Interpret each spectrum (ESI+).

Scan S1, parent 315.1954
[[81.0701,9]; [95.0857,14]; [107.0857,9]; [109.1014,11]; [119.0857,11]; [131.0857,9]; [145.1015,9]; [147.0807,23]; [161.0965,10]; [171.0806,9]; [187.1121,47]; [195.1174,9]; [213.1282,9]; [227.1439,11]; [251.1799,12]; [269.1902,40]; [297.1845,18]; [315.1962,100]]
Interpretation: Tentatively CC(C)c1ccc2c(c1)C(=O)CC1C(C)(C(=O)O)CCCC21C or a related isomer (C20H26O3, [M+H]+). Class: Prenol lipids. Estimated probability 0.57. RT = 12.4 min.
Candidates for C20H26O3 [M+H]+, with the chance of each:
- CC(C)c1ccc2c(c1)C(=O)CC1C(C)(C(=O)O)CCCC21C (0.46)
- CC(C)c1ccc2c(c1)C(=O)CC1C(C)(OC=O)CCCC21C (0.08)
- 12-Oxograndiflorenic acid, C=C1CC23CCC4C(C)(C(=O)O)CCCC4(C)C2=CC(=O)C1C3 (0.06)
- CC(C)c1ccc2c(c1)CC(=O)C1C(C)(C(=O)O)CCCC21C (0.05)
- CC(C)c1ccc2c(c1)C(=O)CC1(C)C(C(=O)O)CCCC21C (0.04)
- other (0.31)
Peak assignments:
- 81.0701 C6H9+
- 95.0857 C7H11+
- 107.0857 C8H11+
- 109.1014 C8H13+
- 119.0857 C9H11+ (loss of C11H16O3)
- 131.0857 C10H11+ (loss of C10H16O3)
- 145.1015 C11H13+ (loss of C9H14O3)
- 147.0807 C10H11O+ (loss of C10H16O2)
- 161.0965 C11H13O+ (loss of C9H14O2)
- 171.0806 C12H11O+ (loss of C8H16O2)
- 187.1121 C13H15O+ (loss of C7H12O2)
- 195.1174 C15H15+ (loss of C5H12O3)
- 213.1282 C15H17O+ (loss of C5H10O2)
- 227.1439 C16H19O+ (loss of C4H8O2)
- 251.1799 C19H23+ (loss of CH2O2 + H2O)
- 269.1902 C19H25O+ (loss of CH2O2)
- 297.1845 C20H25O2+ (loss of H2O)
- 315.1962 C20H27O3+ (precursor)

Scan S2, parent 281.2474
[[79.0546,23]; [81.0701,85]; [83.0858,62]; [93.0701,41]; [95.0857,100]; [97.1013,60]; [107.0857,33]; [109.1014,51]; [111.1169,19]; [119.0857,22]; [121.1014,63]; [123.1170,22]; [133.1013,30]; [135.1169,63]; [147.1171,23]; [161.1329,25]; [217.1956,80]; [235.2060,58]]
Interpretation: Tentatively the lipid FA 16:2 ethyl ester (C18H32O2, [M+H]+). Estimated probability 0.57. RT = 11.5 min.
Peak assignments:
- 79.0546 C6H7+
- 81.0701 C6H9+
- 83.0858 C6H11+ (loss of C12H22O2)
- 93.0701 C7H9+ (loss of C11H24O2)
- 95.0857 C7H11+ (loss of C11H22O2)
- 97.1013 C7H13+ (loss of C11H20O2)
- 107.0857 C8H11+ (loss of C10H22O2)
- 109.1014 C8H13+ (loss of C10H20O2)
- 111.1169 C8H15+ (loss of C10H18O2)
- 119.0857 C9H11+ (loss of C9H22O2)
- 121.1014 C9H13+ (loss of C9H20O2)
- 123.1170 C9H15+ (loss of C9H18O2)
- 133.1013 C10H13+ (loss of C8H20O2)
- 135.1169 C10H15+ (loss of C8H18O2)
- 147.1171 C11H15+ (loss of C7H18O2)
- 217.1956 C16H25+ (loss of C2H8O2)
- 235.2060 C16H27O+ (loss of C2H6O)

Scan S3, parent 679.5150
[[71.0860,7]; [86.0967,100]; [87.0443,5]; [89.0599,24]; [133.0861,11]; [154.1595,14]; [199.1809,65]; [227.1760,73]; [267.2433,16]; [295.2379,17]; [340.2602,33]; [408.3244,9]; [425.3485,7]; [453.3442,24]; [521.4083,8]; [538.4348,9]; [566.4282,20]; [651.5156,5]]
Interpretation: C36H67N6O6+; most likely C36H66N6O6 as [M+H]+. No structure assigned. Class: Carboxylic acids and derivatives. Estimated probability 0.93. RT = 12.8 min.
Candidates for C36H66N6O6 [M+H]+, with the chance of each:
- CC(C)CC1NC(=O)C(CC(C)C)NC(=O)C(CC(C)C)NC(=O)C(CC(C)C)NC(=O)C(CC(C)C)NC(=O)C(CC(C)C)NC1=O (0.30)
- other (0.70)
Peak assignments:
- 71.0860 C5H11+
- 86.0967 C5H12N+
- 87.0443 C4H7O2+
- 154.1595 C10H20N+
- 199.1809 C11H23N2O+
- 227.1760 C12H23N2O2+
- 267.2433 C16H31N2O+
- 295.2379 C17H31N2O2+
- 340.2602 C18H34N3O3+
- 425.3485 C23H45N4O3+
- 453.3442 C24H45N4O4+
- 538.4348 C29H56N5O4+ (loss of C7H11NO2)
- 566.4282 C30H56N5O5+ (loss of C6H11NO)
- 651.5156 C35H67N6O5+ (loss of CO)

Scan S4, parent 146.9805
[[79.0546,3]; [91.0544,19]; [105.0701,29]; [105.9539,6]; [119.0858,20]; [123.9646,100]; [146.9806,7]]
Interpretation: Not annotated. RT = 12.6 min

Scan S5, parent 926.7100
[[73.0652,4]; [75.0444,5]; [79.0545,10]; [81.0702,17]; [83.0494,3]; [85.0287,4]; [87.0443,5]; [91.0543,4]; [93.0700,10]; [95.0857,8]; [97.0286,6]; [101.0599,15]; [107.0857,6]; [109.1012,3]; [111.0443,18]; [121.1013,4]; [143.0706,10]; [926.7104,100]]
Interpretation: Small ions: 143.0706 C7H11O3+, 121.1013 C9H13+, 111.0443 C6H7O2+, 109.1012 C8H13+, 107.0857 C8H11+, 101.0599 C5H9O2+, 97.0286 C5H5O2+, 95.0857 C7H11+, 93.0700 C7H9+, 91.0543 C7H7+, 87.0443 C4H7O2+, 85.0287 C4H5O2+, 83.0494 C5H7O+, 81.0702 C6H9+, 79.0545 C6H7+, 75.0444 C3H7O2+, 73.0652 C4H9O+. RT = 13.3 min

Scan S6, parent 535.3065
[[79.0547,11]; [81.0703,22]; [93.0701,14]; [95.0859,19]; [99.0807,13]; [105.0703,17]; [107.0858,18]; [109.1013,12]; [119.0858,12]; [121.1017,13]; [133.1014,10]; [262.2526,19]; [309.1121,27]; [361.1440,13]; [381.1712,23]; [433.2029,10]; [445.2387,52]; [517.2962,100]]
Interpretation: Tentative composition C33H43O6+. Estimated probability 0.57. RT = 13.4 min.
Peak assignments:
- 79.0547 C6H7+
- 81.0703 C6H9+
- 93.0701 C7H9+
- 95.0859 C7H11+
- 99.0807 C6H11O+
- 105.0703 C8H9+
- 107.0858 C8H11+
- 109.1013 C8H13+
- 119.0858 C9H11+
- 121.1017 C9H13+
- 133.1014 C10H13+
- 309.1121 C19H17O4+
- 361.1440 C23H21O4+ (loss of C10H22O2)
- 381.1712 C23H25O5+ (loss of C10H18O)
- 433.2029 C27H29O5+ (loss of C6H14O)
- 445.2387 C29H33O4+ (loss of C4H10O2)
- 517.2962 C33H41O5+ (loss of H2O)

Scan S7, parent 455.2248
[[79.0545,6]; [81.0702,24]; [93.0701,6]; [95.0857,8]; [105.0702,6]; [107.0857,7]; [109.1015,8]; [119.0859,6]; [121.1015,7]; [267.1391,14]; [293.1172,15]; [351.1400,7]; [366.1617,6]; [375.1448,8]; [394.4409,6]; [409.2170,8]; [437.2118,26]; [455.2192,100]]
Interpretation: Small ions: 121.1015 C9H13+, 119.0859 C9H11+, 109.1015 C8H13+, 107.0857 C8H11+, 105.0702 C8H9+, 95.0857 C7H11+, 93.0701 C7H9+, 81.0702 C6H9+, 79.0545 C6H7+. RT = 13.1 min

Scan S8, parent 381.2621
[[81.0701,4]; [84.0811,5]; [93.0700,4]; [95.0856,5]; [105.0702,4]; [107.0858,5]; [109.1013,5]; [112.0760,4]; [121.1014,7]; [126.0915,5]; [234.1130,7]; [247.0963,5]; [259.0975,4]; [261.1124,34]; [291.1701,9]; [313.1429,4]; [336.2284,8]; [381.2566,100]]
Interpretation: Small ions: 126.0915 C7H12NO+, 121.1014 C9H13+, 112.0760 C6H10NO+, 109.1013 C8H13+, 107.0858 C8H11+, 105.0702 C8H9+, 95.0856 C7H11+, 93.0700 C7H9+, 84.0811 C5H10N+, 81.0701 C6H9+. RT = 12.6 min

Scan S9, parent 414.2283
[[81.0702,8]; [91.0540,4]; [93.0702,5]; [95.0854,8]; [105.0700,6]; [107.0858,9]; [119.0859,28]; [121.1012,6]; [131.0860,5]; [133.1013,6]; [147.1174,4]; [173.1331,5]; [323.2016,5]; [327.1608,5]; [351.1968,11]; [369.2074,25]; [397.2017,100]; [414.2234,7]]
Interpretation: Tentative composition C24H32NO5+. Estimated probability 0.66. RT = 11.7 min.
Peak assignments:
- 81.0702 C6H9+
- 91.0540 C7H7+
- 93.0702 C7H9+
- 95.0854 C7H11+
- 105.0700 C8H9+
- 107.0858 C8H11+
- 119.0859 C9H11+
- 121.1012 C9H13+
- 131.0860 C10H11+
- 133.1013 C10H13+
- 147.1174 C11H15+
- 173.1331 C13H17+
- 323.2016 C22H27O2+ (loss of C2H5NO3)
- 327.1608 C20H23O4+ (loss of C4H9NO)
- 351.1968 C23H27O3+ (loss of CH5NO2)
- 369.2074 C23H29O4+ (loss of CH3NO)
- 397.2017 C24H29O5+ (loss of NH3)
- 414.2234 C24H32NO5+ (precursor)

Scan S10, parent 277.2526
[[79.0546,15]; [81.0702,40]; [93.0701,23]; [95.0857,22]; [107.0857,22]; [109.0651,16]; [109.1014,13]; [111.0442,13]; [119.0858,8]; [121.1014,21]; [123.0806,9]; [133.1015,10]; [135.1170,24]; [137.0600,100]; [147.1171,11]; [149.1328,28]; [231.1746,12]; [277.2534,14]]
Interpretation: The ion is C19H33O+. Estimated probability 1.00. RT = 12.1 min.
Candidates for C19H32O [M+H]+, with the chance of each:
- 5alpha-Androstan-3beta-ol, CC12CCCC1C1CCC3CC(O)CCC3(C)C1CC2 (0.11)
- other (0.89)
Peak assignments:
- 79.0546 C6H7+ (loss of C13H26O)
- 81.0702 C6H9+ (loss of C13H24O)
- 93.0701 C7H9+ (loss of C12H24O)
- 95.0857 C7H11+ (loss of C12H22O)
- 107.0857 C8H11+ (loss of C11H22O)
- 109.0651 C7H9O+ (loss of C12H24)
- 109.1014 C8H13+ (loss of C11H20O)
- 119.0858 C9H11+ (loss of C10H22O)
- 121.1014 C9H13+ (loss of C10H20O)
- 123.0806 C8H11O+ (loss of C11H22)
- 133.1015 C10H13+ (loss of C9H20O)
- 135.1170 C10H15+ (loss of C9H18O)
- 147.1171 C11H15+ (loss of C8H18O)
- 149.1328 C11H17+ (loss of C8H16O)
- 277.2534 C19H33O+ (precursor)

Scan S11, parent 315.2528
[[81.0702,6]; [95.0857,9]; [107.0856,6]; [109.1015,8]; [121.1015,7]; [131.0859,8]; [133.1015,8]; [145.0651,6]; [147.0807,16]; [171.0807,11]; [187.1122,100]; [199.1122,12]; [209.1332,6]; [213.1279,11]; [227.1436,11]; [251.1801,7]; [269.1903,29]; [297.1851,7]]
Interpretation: The ion is C18H35O4+. A better scan would help confirm this. Much of the strong signal is not assigned to this ion. RT = 13.4 min

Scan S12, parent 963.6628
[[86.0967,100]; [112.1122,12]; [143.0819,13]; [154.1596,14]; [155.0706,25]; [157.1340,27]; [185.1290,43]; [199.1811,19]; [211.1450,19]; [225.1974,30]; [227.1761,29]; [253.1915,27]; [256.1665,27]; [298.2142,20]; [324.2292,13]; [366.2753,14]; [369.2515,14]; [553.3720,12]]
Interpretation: Small ions: 157.1340 C8H17N2O+, 155.0706 C8H11O3+, 154.1596 C10H20N+, 143.0819 C6H11N2O2+, 112.1122 C7H14N+, 86.0967 C5H12N+. RT = 12.2 min

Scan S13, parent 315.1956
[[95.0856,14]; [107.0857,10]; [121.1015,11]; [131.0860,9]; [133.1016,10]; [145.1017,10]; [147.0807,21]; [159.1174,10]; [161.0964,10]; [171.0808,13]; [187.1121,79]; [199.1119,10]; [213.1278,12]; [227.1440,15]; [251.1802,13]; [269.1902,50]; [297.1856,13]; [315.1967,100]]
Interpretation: Tentatively CC(C)c1ccc2c(c1)C(=O)CC1C(C)(C(=O)O)CCCC21C or a related isomer (C20H26O3, [M+H]+). Class: Prenol lipids. Estimated probability 0.58. RT = 13.2 min.
Candidates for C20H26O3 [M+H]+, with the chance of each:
- CC(C)c1ccc2c(c1)C(=O)CC1C(C)(C(=O)O)CCCC21C (0.47)
- CC(C)c1ccc2c(c1)C(=O)CC1C(C)(OC=O)CCCC21C (0.08)
- 12-Oxograndiflorenic acid, C=C1CC23CCC4C(C)(C(=O)O)CCCC4(C)C2=CC(=O)C1C3 (0.06)
- CC(C)c1ccc2c(c1)CC(=O)C1C(C)(C(=O)O)CCCC21C (0.05)
- CC(C)c1ccc2c(c1)C(=O)CC1(C)C(C(=O)O)CCCC21C (0.04)
- other (0.30)
Peak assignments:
- 95.0856 C7H11+
- 107.0857 C8H11+
- 121.1015 C9H13+ (loss of C11H14O3)
- 131.0860 C10H11+ (loss of C10H16O3)
- 133.1016 C10H13+ (loss of C10H14O3)
- 145.1017 C11H13+ (loss of C9H14O3)
- 147.0807 C10H11O+ (loss of C10H16O2)
- 159.1174 C12H15+ (loss of C8H12O3)
- 161.0964 C11H13O+ (loss of C9H14O2)
- 171.0808 C12H11O+ (loss of C8H16O2)
- 187.1121 C13H15O+ (loss of C7H12O2)
- 199.1119 C14H15O+ (loss of C6H12O2)
- 213.1278 C15H17O+ (loss of C5H10O2)
- 227.1440 C16H19O+ (loss of C4H8O2)
- 251.1802 C19H23+ (loss of CH2O2 + H2O)
- 269.1902 C19H25O+ (loss of CH2O2)
- 297.1856 C20H25O2+ (loss of H2O)
- 315.1967 C20H27O3+ (precursor)

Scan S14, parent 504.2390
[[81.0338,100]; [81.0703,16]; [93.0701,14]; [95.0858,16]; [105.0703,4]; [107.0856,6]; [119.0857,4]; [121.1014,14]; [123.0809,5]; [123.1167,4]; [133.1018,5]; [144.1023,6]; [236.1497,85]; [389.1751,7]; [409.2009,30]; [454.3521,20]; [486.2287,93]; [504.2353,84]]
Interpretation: Mass differences fit H2O to 486.2287. Candidate ion formulas, none certain: C30H34NO6+ (score 0.88, explains 94%); C25H39NNaO6S+ (score 0.09, explains 94%). Under C30H34NO6+: peaks explained: 486.2287 C30H32NO5+, 409.2009 C25H29O5+, 389.1751 C25H25O4+, 236.1497 C10H22NO5+, 144.1023 C7H14NO2+, 133.1018 C10H13+, 123.1167 C9H15+, 123.0809 C8H11O+, 121.1014 C9H13+, 119.0857 C9H11+, 107.0856 C8H11+, 105.0703 C8H9+, 95.0858 C7H11+, 93.0701 C7H9+, 81.0703 C6H9+, 81.0338 C5H5O+. RT = 12.3 min

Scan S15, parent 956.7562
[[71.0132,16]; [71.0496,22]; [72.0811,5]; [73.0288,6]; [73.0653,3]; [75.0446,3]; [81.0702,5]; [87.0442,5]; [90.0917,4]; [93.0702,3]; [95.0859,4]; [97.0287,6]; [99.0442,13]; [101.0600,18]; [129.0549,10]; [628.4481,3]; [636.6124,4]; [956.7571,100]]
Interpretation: Small ions: 129.0549 C6H9O3+, 101.0600 C5H9O2+, 99.0442 C5H7O2+, 97.0287 C5H5O2+, 95.0859 C7H11+, 93.0702 C7H9+, 90.0917 C4H12NO+, 87.0442 C4H7O2+, 81.0702 C6H9+, 75.0446 C3H7O2+, 73.0653 C4H9O+, 73.0288 C3H5O2+, 72.0811 C4H10N+, 71.0496 C4H7O+, 71.0132 C3H3O2+. RT = 13.5 min

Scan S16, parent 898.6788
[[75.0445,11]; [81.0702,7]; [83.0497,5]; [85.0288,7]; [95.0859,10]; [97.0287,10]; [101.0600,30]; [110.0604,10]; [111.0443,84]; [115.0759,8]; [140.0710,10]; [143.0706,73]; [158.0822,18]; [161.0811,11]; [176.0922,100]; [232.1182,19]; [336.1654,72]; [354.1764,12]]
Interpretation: Small ions: 143.0706 C7H11O3+, 140.0710 C7H10NO2+, 115.0759 C6H11O2+, 111.0443 C6H7O2+, 110.0604 C6H8NO+, 101.0600 C5H9O2+, 97.0287 C5H5O2+, 95.0859 C7H11+, 85.0288 C4H5O2+, 81.0702 C6H9+, 75.0445 C3H7O2+. RT = 13.3 min

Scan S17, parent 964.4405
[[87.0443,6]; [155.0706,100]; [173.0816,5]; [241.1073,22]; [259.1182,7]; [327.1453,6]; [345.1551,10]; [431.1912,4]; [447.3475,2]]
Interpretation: C44H70NO22+; most likely C44H66O22 as [M+NH4]+. No structure assigned. Another ion of the same compound would help confirm this. Estimated probability 0.79. RT = 12.4 min.
Peak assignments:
- 87.0443 C4H7O2+
- 155.0706 C8H11O3+
- 173.0816 C8H13O4+
- 241.1073 C12H17O5+
- 259.1182 C12H19O6+
- 327.1453 C16H23O7+
- 345.1551 C16H25O8+

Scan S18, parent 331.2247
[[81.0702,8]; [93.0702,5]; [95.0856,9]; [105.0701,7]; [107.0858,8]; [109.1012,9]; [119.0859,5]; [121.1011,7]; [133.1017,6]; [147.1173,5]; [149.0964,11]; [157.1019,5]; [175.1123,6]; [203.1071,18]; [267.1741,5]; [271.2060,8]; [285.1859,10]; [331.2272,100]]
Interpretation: Small ions: 149.0964 C10H13O+, 147.1173 C11H15+, 133.1017 C10H13+, 121.1011 C9H13+, 119.0859 C9H11+, 109.1012 C8H13+, 107.0858 C8H11+, 105.0701 C8H9+, 95.0856 C7H11+, 93.0702 C7H9+, 81.0702 C6H9+. RT = 13.5 min

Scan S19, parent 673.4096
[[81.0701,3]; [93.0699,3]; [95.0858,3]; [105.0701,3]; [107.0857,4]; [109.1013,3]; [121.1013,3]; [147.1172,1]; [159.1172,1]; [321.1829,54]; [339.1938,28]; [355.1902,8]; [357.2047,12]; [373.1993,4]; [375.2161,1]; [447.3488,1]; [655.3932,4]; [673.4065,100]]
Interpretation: C40H58NaO7+; most likely C40H58O7 as [M+Na]+. No structure assigned. Estimated probability 0.70. RT = 13.6 min.
Candidates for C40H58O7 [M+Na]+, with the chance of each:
- CC1=CC2OC(OOC3OC4C=C(C)CCC=C(C)CCC5OC5(C)CC(O)C4=C3C)C(C)=C2CCC2(C)OC2CCC(C)=CCC1 (in silico) (0.04)
- CC1=CC2OC(OOC3OC4C=C(CO)CCC=C(C)CCC5OC5(C)CCC4=C3C)C(C)=C2CCC2(C)OC2CCC(C)=CCC1 (in silico) (0.03)
- CC1=CC2OC(OOC3OC4C=C(C)CC(O)C=C(C)CCC5OC5(C)CCC4=C3C)C(C)=C2CCC2(C)OC2CCC(C)=CCC1 (in silico) (0.03)
- other (0.90)
Peak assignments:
- 81.0701 C6H9+
- 93.0699 C7H9+
- 95.0858 C7H11+
- 105.0701 C8H9+
- 107.0857 C8H11+
- 109.1013 C8H13+
- 121.1013 C9H13+
- 321.1829 C20H26NaO2+
- 339.1938 C20H28NaO3+
- 355.1902 C22H27O4+
- 357.2047 C20H30NaO4+
- 373.1993 C20H30NaO5+
- 673.4065 C40H58NaO7+ (precursor)

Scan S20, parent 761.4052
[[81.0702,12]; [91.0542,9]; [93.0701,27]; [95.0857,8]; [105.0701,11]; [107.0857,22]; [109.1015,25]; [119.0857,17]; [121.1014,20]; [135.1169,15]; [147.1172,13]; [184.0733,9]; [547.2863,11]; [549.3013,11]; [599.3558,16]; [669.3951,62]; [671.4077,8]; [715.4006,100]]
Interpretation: Mass differences fit CH2O2 to 715.4006. Small ions: 147.1172 C11H15+, 135.1169 C10H15+, 121.1014 C9H13+, 119.0857 C9H11+, 109.1015 C8H13+, 107.0857 C8H11+, 105.0701 C8H9+, 95.0857 C7H11+, 93.0701 C7H9+, 91.0542 C7H7+, 81.0702 C6H9+. RT = 12.6 min

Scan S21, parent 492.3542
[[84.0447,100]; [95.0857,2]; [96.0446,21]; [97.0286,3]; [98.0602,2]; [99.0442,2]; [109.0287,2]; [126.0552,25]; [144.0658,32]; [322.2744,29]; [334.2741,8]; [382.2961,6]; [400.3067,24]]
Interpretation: C25H50NO8+; most likely C25H49NO8 as [M+H]+. No structure assigned. Estimated probability 0.80. RT = 11.9 min.
Candidates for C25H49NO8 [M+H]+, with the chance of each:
- CCCCCCCCCCCCCCCC(=O)NC1C(OCC(O)CO)OC(CO)C(O)C1O (in silico) (0.17)
- other (0.83)
Peak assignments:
- 84.0447 C4H6NO+
- 96.0446 C5H6NO+
- 126.0552 C6H8NO2+
- 144.0658 C6H10NO3+
- 382.2961 C22H40NO4+ (loss of C3H10O4)
- 400.3067 C22H42NO5+ (loss of C3H8O3)

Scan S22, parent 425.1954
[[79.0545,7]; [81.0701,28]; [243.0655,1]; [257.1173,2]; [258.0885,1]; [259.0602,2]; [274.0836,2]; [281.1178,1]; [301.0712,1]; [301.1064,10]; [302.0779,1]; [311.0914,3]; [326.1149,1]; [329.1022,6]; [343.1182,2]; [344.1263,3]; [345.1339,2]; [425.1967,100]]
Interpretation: C25H29O6+; most likely C25H28O6 as [M+H]+. No structure assigned. Estimated probability 0.71. RT = 12.5 min.
Peak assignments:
- 79.0545 C6H7+
- 81.0701 C6H9+
- 243.0655 C14H11O4+ (loss of C11H18O2)
- 257.1173 C16H17O3+ (loss of C9H12O3)
- 259.0602 C14H11O5+ (loss of C11H18O)
- 301.0712 C16H13O6+ (loss of C9H16)
- 301.1064 C17H17O5+ (loss of C8H12O)
- 311.0914 C18H15O5+ (loss of C7H14O)
- 329.1022 C18H17O6+ (loss of C7H12)
- 343.1182 C19H19O6+ (loss of C6H10)
- 345.1339 C19H21O6+ (loss of C6H8)
- 425.1967 C25H29O6+ (precursor)

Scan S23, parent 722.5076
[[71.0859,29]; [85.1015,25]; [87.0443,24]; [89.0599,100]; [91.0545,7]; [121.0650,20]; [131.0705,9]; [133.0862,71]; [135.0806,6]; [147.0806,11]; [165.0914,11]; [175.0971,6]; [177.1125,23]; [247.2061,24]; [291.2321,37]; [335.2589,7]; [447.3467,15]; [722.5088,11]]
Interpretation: Tentatively CCCCCCCCCc1ccc(OCCOCCOCCOCCOCCOCCOCCOCCOCCOCCOCCO)cc1 or a related isomer (C37H68O12, [M+NH4]+). Class: Phenol ethers. Estimated probability 0.52. RT = 12.8 min.
Candidates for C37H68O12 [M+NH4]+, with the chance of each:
- CCCCCCCCCc1ccc(OCCOCCOCCOCCOCCOCCOCCOCCOCCOCCOCCO)cc1 (0.34)
- CCCCCCC(C)(C)c1ccc(OCCOCCOCCOCCOCCOCCOCCOCCOCCOCCOCCO)cc1 (0.09)
- CCC(C)CCC(CC)c1ccc(OCCOCCOCCOCCOCCOCCOCCOCCOCCOCCOCCO)cc1 (0.04)
- other (0.53)
Peak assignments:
- 71.0859 C5H11+
- 85.1015 C6H13+
- 87.0443 C4H7O2+
- 89.0599 C4H9O2+
- 91.0545 C7H7+
- 121.0650 C8H9O+
- 131.0705 C6H11O3+
- 133.0862 C6H13O3+
- 135.0806 C9H11O+
- 147.0806 C10H11O+
- 165.0914 C10H13O2+
- 175.0971 C8H15O4+
- 177.1125 C8H17O4+
- 247.2061 C17H27O+
- 291.2321 C19H31O2+
- 335.2589 C21H35O3+
- 722.5088 C37H72NO12+ (precursor)

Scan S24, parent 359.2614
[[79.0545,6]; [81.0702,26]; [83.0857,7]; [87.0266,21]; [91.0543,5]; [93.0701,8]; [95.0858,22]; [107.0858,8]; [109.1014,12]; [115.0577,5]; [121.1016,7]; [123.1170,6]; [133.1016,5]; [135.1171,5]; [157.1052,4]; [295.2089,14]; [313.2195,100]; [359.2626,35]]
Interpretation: Mass differences fit C2H6O to 313.2195. Candidate ion formulas, none certain: C20H39O3S+ (score 0.61, explains 100%). Under C20H39O3S+: assigned ions: 313.2195 C18H33O2S+, 295.2089 C18H31OS+, 157.1052 C9H17S+, 135.1171 C10H15+, 133.1016 C10H13+, 123.1170 C9H15+, 121.1016 C9H13+, 115.0577 C6H11S+, 109.1014 C8H13+, 107.0858 C8H11+, 95.0858 C7H11+, 93.0701 C7H9+, 91.0543 C7H7+, 87.0266 C4H7S+, 83.0857 C6H11+, 81.0702 C6H9+, 79.0545 C6H7+. RT = 13.1 min

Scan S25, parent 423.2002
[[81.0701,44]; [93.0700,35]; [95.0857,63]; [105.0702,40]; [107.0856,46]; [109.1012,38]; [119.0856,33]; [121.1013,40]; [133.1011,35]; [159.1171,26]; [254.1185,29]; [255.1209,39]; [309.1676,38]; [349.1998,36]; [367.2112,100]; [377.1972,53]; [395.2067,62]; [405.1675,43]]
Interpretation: Tentative composition C25H28NO5+. The selected precursor is its M+1 isotope peak. Estimated probability 0.86. RT = 11.7 min

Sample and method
Organism: Solanum lycopersicum
Acquired on: Q Exactive
Run details: method: Scherzo column, positive ESI, Q Exactive; material: Surface; extract: moist swab (50% ethanol)
Dataset: Tomato Endophyte Positive Mode
Keywords: Tomato, Endophyte
MassIVE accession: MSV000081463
